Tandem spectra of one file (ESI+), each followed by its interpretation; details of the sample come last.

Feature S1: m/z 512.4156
>70%: 89.0598 [C4H9O2+] | 30-70%: 133.0859 [C6H13O3+] | 10-30%: 57.0704 [C4H9+], 71.0858 [C5H11+], 85.1013 [C6H13+], 177.1122 [C8H17O4+] | <10%: 73.0651 [C4H9O+], 97.1012 [C7H13+], 327.2016 [C14H31O8+], 495.3902 [C26H55O8+ (loss of NH3)]
Result: Tentatively Dodecylheptaglycol, CCCCCCCCCCCCOCCOCCOCCOCCOCCOCCOCCO or a related isomer (C26H54O8, [M+NH4]+). Estimated probability 0.53. RT 2.7 min.
Chance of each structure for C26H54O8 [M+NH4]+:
  Dodecylheptaglycol, CCCCCCCCCCCCOCCOCCOCCOCCOCCOCCOCCO: 0.33
  not listed: 0.67

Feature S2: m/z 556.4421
>70%: 89.0598 [C4H9O2+] | 30-70%: 133.0859 [C6H13O3+] | 10-30%: 57.0704 [C4H9+], 71.0858 [C5H11+], 85.1013 [C6H13+], 177.1121 [C8H17O4+] | <10%: 73.0651 [C4H9O+], 87.0441 [C4H7O2+], 117.0910 [C6H13O2+], 229.0017
Result: Tentatively Octaethylene glycol monododecyl ether, CCCCCCCCCCCCOCCOCCOCCOCCOCCOCCOCCOCCO or a related isomer (C28H58O9, [M+NH4]+). Estimated probability 0.53. RT 2.7 min.
Chance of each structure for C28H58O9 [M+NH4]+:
  Octaethylene glycol monododecyl ether, CCCCCCCCCCCCOCCOCCOCCOCCOCCOCCOCCOCCO: 0.42
  not listed: 0.58

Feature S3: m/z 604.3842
>70%: 177.1274 [C12H17O+ from *Cc1cc(C)c(O)c(C(C)(C)C)c1] | 30-70%: 87.0441 [C4H7O2+], 207.1016 [C12H15O3+], 263.1639 [C16H23O3+ from *CCOC(=O)CCc1cc(C)c(O)c(C(C)(C)C)c1] | 10-30%: 121.0648 [C8H9O+], 163.0753 [C10H11O2+] | <10%: 178.1307, 208.1049, 219.1381 [C14H19O2+ from *C(=O)CCc1cc(C)c(O)c(C(C)(C)C)c1], 264.1675
Result: [M+NH4]+ of C34H50O8, probably Cc1cc(CCC(=O)OCCOCCOCCOC(=O)CCc2cc(C)c(O)c(C(C)(C)C)c2)cc(C(C)(C)C)c1O. Estimated probability 0.85. RT 2.7 min.
Chance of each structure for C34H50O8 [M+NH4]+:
  Cc1cc(CCC(=O)OCCOCCOCCOC(=O)CCc2cc(C)c(O)c(C(C)(C)C)c2)cc(C(C)(C)C)c1O: 0.85
  not listed: 0.15

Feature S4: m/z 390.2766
>70%: 69.0703 [C5H9+], 81.0701 [C6H9+], 83.0857 [C6H11+], 95.0856 [C7H11+], 97.1012 [C7H13+], 319.2993 [C22H39O+ (loss of H2KNO)] | 30-70%: 57.0704 [C4H9+], 109.1012 [C8H13+], 301.2890 [C22H37+ (loss of H4KNO2)], 336.3261
Result: Ion formula probably C22H41KNO2+. This ion alone may not settle the call. Estimated probability 0.80. RT 2.7 min.

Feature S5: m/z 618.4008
>70%: 177.1274 [C12H17O+], 191.1430 [C13H19O+] | 30-70%: 87.0442 [C4H7O2+], 207.1016 [C12H15O3+], 213.1121 [C11H17O4+], 263.1642 [C16H23O3+], 277.1797 [C17H25O3+] | 10-30%: 121.0648 [C8H9O+], 221.1174 [C13H17O3+], 455.3371 [C26H47O6+]
Result: Ion C35H56NO8+, likely [M+NH4]+ of C35H52O8; structure open. Estimated probability 0.90. RT 2.7 min.
Chance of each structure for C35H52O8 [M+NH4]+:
  COc1c(C)cc(CCC(=O)OCCOCCOCCOC(=O)CCc2cc(C)c(O)c(C(C)(C)C)c2)cc1C(C)(C)C: 0.06
  CCC(C)(C)c1cc(CCC(=O)OCCOCCOCCOC(=O)CCc2cc(C)c(O)c(C(C)(C)C)c2)cc(C)c1O (in silico): 0.05
  Cc1cc(CCC(=O)OCCOCCOCCOC(=O)CCc2cc(C(C)(C)C)c(O)c(C)c2C)cc(C(C)(C)C)c1O (in silico): 0.03
  not listed: 0.86

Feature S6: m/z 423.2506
>70%: 423.2491 [C22H40KO5+ (precursor)] | 30-70%: 57.0704 [C4H9+], 89.0598, 195.1228 [C8H19O5+] | 10-30%: 71.0859 [C5H11+], 81.0701 [C6H9+], 95.0856 [C7H11+], 109.1013 [C8H13+], 133.0860, 255.2318 [C16H31O2+]
Result: Ion C22H40KO5+, likely [M+K]+ of C22H40O5; structure open. This ion alone may not settle the call. Estimated probability 0.76. RT 2.7 min.

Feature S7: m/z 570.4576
>70%: 89.0598 [C4H9O2+] | 30-70%: 133.0860 [C6H13O3+] | 10-30%: 57.0704 [C4H9+], 71.0859 [C5H11+], 85.1013 [C6H13+], 177.1122 [C8H17O4+] | <10%: 73.0651 [C4H9O+], 87.0442 [C4H7O2+], 117.0910 [C6H13O2+], 209.0480
Result: Tentatively CCCCCCCCCCCCCOCCOCCOCCOCCOCCOCCOCCOCCO or a related isomer (C29H60O9, [M+NH4]+). Estimated probability 0.52. RT 2.7 min.
Chance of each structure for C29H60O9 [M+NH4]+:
  CCCCCCCCCCCCCOCCOCCOCCOCCOCCOCCOCCOCCO: 0.41
  CC(C)CCCCCCCCCCOCCOCCOCCOCCOCCOCCOCCOCCO: 0.10
  not listed: 0.49

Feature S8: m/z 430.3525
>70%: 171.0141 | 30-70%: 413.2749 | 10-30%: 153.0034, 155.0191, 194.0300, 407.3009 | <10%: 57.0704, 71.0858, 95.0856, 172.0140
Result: Low-mass fragments fit 95.0856 C7H11+, 71.0858 C5H11+, 57.0704 C4H9+. No formula scored well. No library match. RT 2.7 min.

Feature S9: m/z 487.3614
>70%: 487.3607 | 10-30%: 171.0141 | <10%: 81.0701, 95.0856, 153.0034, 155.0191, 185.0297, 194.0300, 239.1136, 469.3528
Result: Composition C25H52NaO7+; not identified further. This ion alone may not settle the call. RT 2.7 min.

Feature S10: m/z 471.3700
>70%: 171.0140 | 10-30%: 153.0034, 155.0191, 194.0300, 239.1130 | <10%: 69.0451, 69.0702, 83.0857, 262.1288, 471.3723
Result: Low-mass fragments fit 83.0857 C6H11+, 69.0702 C5H9+, 69.0451 C3H5N2+. No formula scored well. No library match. RT 2.7 min.

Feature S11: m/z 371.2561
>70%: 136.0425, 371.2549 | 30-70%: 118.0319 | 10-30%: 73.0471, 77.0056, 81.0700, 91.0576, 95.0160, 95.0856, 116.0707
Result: Ion formula probably C19H40KO4+. This ion alone may not settle the call. Much of the strong signal is not assigned to this ion. RT 2.7 min.

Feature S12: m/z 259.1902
>70%: 101.0597 [C5H9O2+], 111.0441 [C6H7O2+], 129.0546 [C6H9O3+], 147.0651 [C6H11O4+] | 30-70%: 57.0704 [C4H9+], 71.0859 [C5H11+] | 10-30%: 55.0547 [C4H7+], 69.0702 [C5H9+], 83.0493 [C5H7O+], 135.1166 [C10H15+]
Result: [M+H]+ of C14H26O4; probably Mono(2-ethylhexyl) adipate, CCCCC(CC)COC(=O)CCCCC(=O)O or a near isomer. Estimated probability 0.79. RT 2.7 min.
Chance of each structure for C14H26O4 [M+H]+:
  Mono(2-ethylhexyl) adipate, CCCCC(CC)COC(=O)CCCCC(=O)O: 0.39
  Diisobutyl adipate, CC(C)COC(=O)CCCCC(=O)OCC(C)C: 0.04
  not listed: 0.57

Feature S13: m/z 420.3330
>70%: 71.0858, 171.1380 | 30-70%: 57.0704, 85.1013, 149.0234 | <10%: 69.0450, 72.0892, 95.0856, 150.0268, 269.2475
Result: Low-mass fragments fit 171.1380 C10H19O2+, 95.0856 C7H11+, 85.1013 C6H13+, 71.0858 C5H11+, 69.0450 C3H5N2+, 57.0704 C4H9+. No formula scored well. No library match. RT 2.8 min.

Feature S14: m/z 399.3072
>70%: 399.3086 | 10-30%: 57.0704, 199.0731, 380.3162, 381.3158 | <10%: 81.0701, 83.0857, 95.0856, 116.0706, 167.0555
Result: Low-mass fragments fit 116.0706 C5H10NO2+, 95.0856 C7H11+, 83.0857 C6H11+, 81.0701 C6H9+, 57.0704 C4H9+. No formula scored well. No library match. RT 2.8 min.

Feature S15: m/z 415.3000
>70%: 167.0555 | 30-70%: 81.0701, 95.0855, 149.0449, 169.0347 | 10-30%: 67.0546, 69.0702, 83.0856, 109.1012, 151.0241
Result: Low-mass fragments fit 149.0449 C5H9O5+, 109.1012 C8H13+, 95.0855 C7H11+, 83.0856 C6H11+, 81.0701 C6H9+, 69.0702 C5H9+, 67.0546 C5H7+. No formula scored well. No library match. RT 2.8 min.

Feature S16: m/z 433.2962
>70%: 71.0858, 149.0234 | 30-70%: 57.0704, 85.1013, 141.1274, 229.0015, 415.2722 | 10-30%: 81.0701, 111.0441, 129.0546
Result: Low-mass fragments fit 141.1274 C9H17O+, 129.0546 C6H9O3+, 111.0441 C6H7O2+, 85.1013 C6H13+, 81.0701 C6H9+, 71.0858 C5H11+, 57.0704 C4H9+. Candidate ion formulas, none certain: C26H41O5+, score 0.19. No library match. RT 2.8 min.

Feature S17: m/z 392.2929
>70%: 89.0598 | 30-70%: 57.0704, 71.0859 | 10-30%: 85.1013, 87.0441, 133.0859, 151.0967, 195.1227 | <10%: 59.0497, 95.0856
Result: Low-mass fragments fit 151.0967 C6H15O4+, 133.0859 C6H13O3+, 95.0856 C7H11+, 89.0598 C4H9O2+, 87.0441 C4H7O2+, 85.1013 C6H13+, 71.0859 C5H11+, 59.0497 C3H7O+, 57.0704 C4H9+. No formula scored well. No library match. RT 2.8 min.

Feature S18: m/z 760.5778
>70%: 89.0597 [C4H9O2+] | 30-70%: 57.0703 [C4H9+], 133.0859 [C6H13O3+], 283.2627 [C18H35O2+], 284.2670 | 10-30%: 59.0496 [C3H7O+], 71.0858 [C5H11+], 85.1013 [C6H13+], 95.0855 [C7H11+], 381.3312
Result: Tentatively CCCCCCCCCCCCCCOCCOCCOCCOCCOCCOCCOCCOCCOCCOCCOCCOCCO or a related isomer (C38H78O13, [M+NH4]+). Estimated probability 0.51. RT 2.8 min.
Chance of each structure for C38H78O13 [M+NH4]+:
  CCCCCCCCCCCCCCOCCOCCOCCOCCOCCOCCOCCOCCOCCOCCOCCOCCO: 0.39
  CCCCCCCCCCCCCCCCOC(O)COCCOCCOCCOCCOCCOCCOCCOCCOCCOCCO: 0.04
  CCCCCCCCOCCOCCOCCOCCOCCOCCOCCOCCOCCOCCOCCOCCOCCCCCC: 0.04
  CCCCCCCCCCCCCCCCOCCOCCOCCOCCOCC(O)COCC(O)COCCOCCOCCOCCO: 0.03
  not listed: 0.50

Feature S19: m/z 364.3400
>70%: 89.0598, 151.0966 [C6H15O4+] | 10-30%: 57.0704 [C4H9+], 71.0858 [C5H11+], 81.0701 [C6H9+], 85.1013 [C6H13+], 95.0856 [C7H11+], 109.1012 [C8H13+], 133.0860 | <10%: 83.0857 [C6H11+]
Result: Ion C20H46NO4+, likely [M+NH4]+ of C20H42O4; structure open. Estimated probability 0.72. RT 2.8 min.
Chance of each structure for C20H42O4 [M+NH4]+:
  2-[2-(2-tetradecoxyethoxy)ethoxy]ethanol, CCCCCCCCCCCCCCOCCOCCOCCO: 0.51
  2-[2-(2-tetradecan-2-yloxyethoxy)ethoxy]ethanol, CCCCCCCCCCCCC(C)OCCOCCOCCO: 0.05
  not listed: 0.44

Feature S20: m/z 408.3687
>70%: 89.0598 | 30-70%: 133.0859, 195.1227 [C8H19O5+] | 10-30%: 57.0704 [C4H9+], 71.0858 [C5H11+], 85.1013 [C6H13+], 391.3422 [C22H47O5+ (loss of NH3)] | <10%: 107.0703 [C4H11O3+], 151.0966 [C6H15O4+], 177.1122
Result: Tentatively 2-[2-[2-(2-tetradecoxyethoxy)ethoxy]ethoxy]ethanol, CCCCCCCCCCCCCCOCCOCCOCCOCCO or a related isomer (C22H46O5, [M+NH4]+). Likely class: Organooxygen compounds. Estimated probability 0.52. RT 2.8 min.
Chance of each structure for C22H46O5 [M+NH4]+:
  2-[2-[2-(2-tetradecoxyethoxy)ethoxy]ethoxy]ethanol, CCCCCCCCCCCCCCOCCOCCOCCOCCO: 0.40
  not listed: 0.60

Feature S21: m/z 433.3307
>70%: 71.0858 [C5H11+], 85.1013 [C6H13+] | 30-70%: 57.0704 [C4H9+], 149.0233 [C8H5O3+] | 10-30%: 69.0702 [C5H9+], 214.9858, 229.0015, 415.2720 | <10%: 81.0701 [C6H9+], 213.0064
Result: Tentatively CCCCCCCCCCOC(=O)c1ccccc1C(=O)OCCC(C)CC(C)(C)C or a related isomer (C27H44O4, [M+H]+). Estimated probability 0.52. RT 2.8 min.

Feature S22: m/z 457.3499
>70%: 457.3501 [C24H50NaO6+ (precursor)] | <10%: 69.0703 [C5H9+], 74.0966, 81.0700 [C6H9+], 95.0855 [C7H11+], 107.0855 [C8H11+], 109.1012 [C8H13+], 121.1012 [C9H13+], 135.1169 [C10H15+], 315.1548
Result: Tentatively CCCCCCCCCCCCCCOCCOCCOCCOCCOCCO or a related isomer (C24H50O6, [M+Na]+). This ion alone may not settle the call. Estimated probability 0.54. RT 2.8 min.

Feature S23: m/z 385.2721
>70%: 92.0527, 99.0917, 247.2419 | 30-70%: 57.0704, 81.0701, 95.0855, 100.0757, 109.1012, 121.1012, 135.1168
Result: Low-mass fragments fit 135.1168 C10H15+, 121.1012 C9H13+, 109.1012 C8H13+, 100.0757 C5H10NO+, 99.0917 C5H11N2+, 95.0855 C7H11+, 81.0701 C6H9+, 57.0704 C4H9+. No formula scored well. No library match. RT 2.8 min.

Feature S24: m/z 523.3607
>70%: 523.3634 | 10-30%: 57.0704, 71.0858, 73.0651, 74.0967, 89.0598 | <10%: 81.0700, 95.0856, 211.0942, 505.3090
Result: Low-mass fragments fit 95.0856 C7H11+, 89.0598 C4H9O2+, 81.0700 C6H9+, 74.0967 C4H12N+, 73.0651 C4H9O+, 71.0858 C5H11+, 57.0704 C4H9+. No formula scored well. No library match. RT 2.8 min.

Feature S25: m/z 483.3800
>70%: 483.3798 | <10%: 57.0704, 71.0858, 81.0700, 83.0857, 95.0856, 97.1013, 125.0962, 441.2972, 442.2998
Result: Low-mass fragments fit 125.0962 C8H13O+, 97.1013 C7H13+, 95.0856 C7H11+, 83.0857 C6H11+, 81.0700 C6H9+, 71.0858 C5H11+, 57.0704 C4H9+. No formula scored well. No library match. RT 2.8 min.

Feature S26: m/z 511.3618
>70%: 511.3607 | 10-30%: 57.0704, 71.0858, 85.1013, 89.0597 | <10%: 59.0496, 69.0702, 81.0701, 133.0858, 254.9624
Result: Low-mass fragments fit 133.0858 C6H13O3+, 89.0597 C4H9O2+, 85.1013 C6H13+, 81.0701 C6H9+, 71.0858 C5H11+, 69.0702 C5H9+, 59.0496 C3H7O+, 57.0704 C4H9+. No formula scored well. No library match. RT 2.8 min.

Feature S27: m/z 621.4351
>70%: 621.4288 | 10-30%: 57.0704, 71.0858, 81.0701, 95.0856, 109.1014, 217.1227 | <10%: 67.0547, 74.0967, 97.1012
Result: Low-mass fragments fit 109.1014 C8H13+, 97.1012 C7H13+, 95.0856 C7H11+, 81.0701 C6H9+, 74.0967 C4H12N+, 71.0858 C5H11+, 67.0547 C5H7+, 57.0704 C4H9+. No formula scored well. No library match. RT 2.8 min.

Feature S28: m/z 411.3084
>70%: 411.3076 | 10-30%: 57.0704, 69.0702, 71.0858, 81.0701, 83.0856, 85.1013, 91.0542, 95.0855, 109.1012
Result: Low-mass fragments fit 109.1012 C8H13+, 95.0855 C7H11+, 91.0542 C7H7+, 85.1013 C6H13+, 83.0856 C6H11+, 81.0701 C6H9+, 71.0858 C5H11+, 69.0702 C5H9+, 57.0704 C4H9+. No formula scored well. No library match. RT 2.8 min.

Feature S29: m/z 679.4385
>70%: 679.4401 [C36H64NaO10+ (precursor)] | 10-30%: 81.0700 [C6H9+], 83.0857 [C6H11+], 95.0857 [C7H11+], 97.1013 [C7H13+], 197.0786 [C8H14NaO4+], 211.0940 [C9H16NaO4+], 423.1989 [C20H32NaO8+], 491.3328 [C27H48NaO6+], 505.3513
Result: Ion formula probably C36H64NaO10+. RT 2.8 min.

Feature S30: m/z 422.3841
>70%: 89.0598 | 30-70%: 57.0704 [C4H9+], 71.0858 [C5H11+], 133.0859, 195.1227 [C8H19O5+] | 10-30%: 85.1013 [C6H13+], 405.3583 [C23H49O5+ (loss of NH3)] | <10%: 107.0702 [C4H11O3+], 151.0965 [C6H15O4+], 177.1122
Result: Tentatively 2-[2-[2-(2-pentadecoxyethoxy)ethoxy]ethoxy]ethanol, CCCCCCCCCCCCCCCOCCOCCOCCOCCO or a related isomer (C23H48O5, [M+NH4]+). Estimated probability 0.69. RT 2.8 min.
Chance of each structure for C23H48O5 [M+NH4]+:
  2-[2-[2-(2-pentadecoxyethoxy)ethoxy]ethoxy]ethanol, CCCCCCCCCCCCCCCOCCOCCOCCOCCO: 0.69
  not listed: 0.31

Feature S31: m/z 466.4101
>70%: 89.0597 | 30-70%: 57.0704 [C4H9+], 71.0859 [C5H11+], 133.0859 | 10-30%: 85.1013 [C6H13+], 239.1489 [C10H23O6+] | <10%: 83.0857 [C6H11+], 97.1012 [C7H13+], 177.1122, 449.3846 [C25H53O6+ (loss of NH3)]
Result: Tentatively CCCCCCCCCCCCCCCOCCOCCOCCOCCOCCO or a related isomer (C25H52O6, [M+NH4]+). Estimated probability 0.55. RT 2.8 min.
Chance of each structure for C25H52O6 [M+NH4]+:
  CCCCCCCCCCCCCCCOCCOCCOCCOCCOCCO: 0.55
  not listed: 0.45

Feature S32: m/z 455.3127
>70%: 95.0856 [C7H11+] | 30-70%: 57.0704 [C4H9+], 69.0702 [C5H9+], 71.0858 [C5H11+], 81.0701 [C6H9+], 83.0857 [C6H11+], 97.1013 [C7H13+], 109.1014 [C8H13+], 171.0142 | 10-30%: 85.1013 [C6H13+]
Result: Tentatively CCCCCCCCCCOC(=O)c1ccccc1C(=O)OCCC(C)CC(C)(C)C or a related isomer (C27H44O4, [M+Na]+). This ion alone may not settle the call. Estimated probability 0.52. RT 2.9 min.

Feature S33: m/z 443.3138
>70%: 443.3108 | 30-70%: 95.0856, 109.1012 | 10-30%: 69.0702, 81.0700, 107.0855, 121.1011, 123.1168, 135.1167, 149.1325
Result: Low-mass fragments fit 149.1325 C11H17+, 135.1167 C10H15+, 123.1168 C9H15+, 121.1011 C9H13+, 109.1012 C8H13+, 107.0855 C8H11+, 95.0856 C7H11+, 81.0700 C6H9+, 69.0702 C5H9+. No formula scored well. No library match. RT 2.9 min.

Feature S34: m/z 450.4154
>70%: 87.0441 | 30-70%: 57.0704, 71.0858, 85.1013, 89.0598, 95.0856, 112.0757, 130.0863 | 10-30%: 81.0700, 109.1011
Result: Low-mass fragments fit 130.0863 C6H12NO2+, 112.0757 C6H10NO+, 109.1011 C8H13+, 95.0856 C7H11+, 89.0598 C4H9O2+, 87.0441 C4H7O2+, 85.1013 C6H13+, 81.0700 C6H9+, 71.0858 C5H11+, 57.0704 C4H9+. No formula scored well. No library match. RT 2.9 min.

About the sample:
MS platform: Q Exactive
Run type: blank
Method: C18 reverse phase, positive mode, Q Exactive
Project: ONR Primary - plasma
